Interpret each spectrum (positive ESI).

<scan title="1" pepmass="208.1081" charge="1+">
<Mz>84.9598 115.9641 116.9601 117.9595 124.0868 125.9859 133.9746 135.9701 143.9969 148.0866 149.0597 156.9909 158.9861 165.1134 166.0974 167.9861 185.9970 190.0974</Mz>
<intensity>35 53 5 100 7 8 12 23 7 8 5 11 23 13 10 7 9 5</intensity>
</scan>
Tentative composition C10H14N3O2+. Another ion of the same compound would help confirm this. Some main peaks are unassigned, so the spectrum may be mixed. Retention 528 s.

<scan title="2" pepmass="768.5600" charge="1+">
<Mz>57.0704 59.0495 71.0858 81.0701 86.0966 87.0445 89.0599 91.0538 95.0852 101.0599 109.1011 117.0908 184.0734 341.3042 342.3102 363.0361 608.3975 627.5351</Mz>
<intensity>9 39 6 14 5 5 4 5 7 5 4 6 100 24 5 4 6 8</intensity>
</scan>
Low-mass fragments fit 95.0852 C7H11+, 91.0538 C7H7+, 86.0966 C5H12N+, 81.0701 C6H9+, 71.0858 C5H11+, 59.0495 C3H7O+, 57.0704 C4H9+. Formula: undetermined. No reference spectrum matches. Retention 530 s.

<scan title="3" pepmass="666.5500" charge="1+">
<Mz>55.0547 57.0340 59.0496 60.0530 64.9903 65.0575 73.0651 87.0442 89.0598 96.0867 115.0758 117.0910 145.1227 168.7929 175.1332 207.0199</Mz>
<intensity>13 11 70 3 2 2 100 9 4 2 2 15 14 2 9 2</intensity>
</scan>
Ranked ion formulas (unconfirmed): C36H76NO9+ (83% of fragment height). Top candidate: [M+NH4]+ of C36H72O9. If C36H76NO9+: assigned ions: 175.1332 C9H19O3+, 145.1227 C8H17O2+, 117.0910 C6H13O2+, 87.0442 C4H7O2+, 73.0651 C4H9O+, 59.0496 C3H7O+, 57.0340 C3H5O+, 55.0547 C4H7+. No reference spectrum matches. Retention 517 s.

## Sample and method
Acquired on: Q Exactive
Study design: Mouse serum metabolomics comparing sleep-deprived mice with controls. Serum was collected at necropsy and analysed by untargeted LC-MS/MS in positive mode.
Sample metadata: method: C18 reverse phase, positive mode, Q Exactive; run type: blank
Project: ONR Primary - plasma
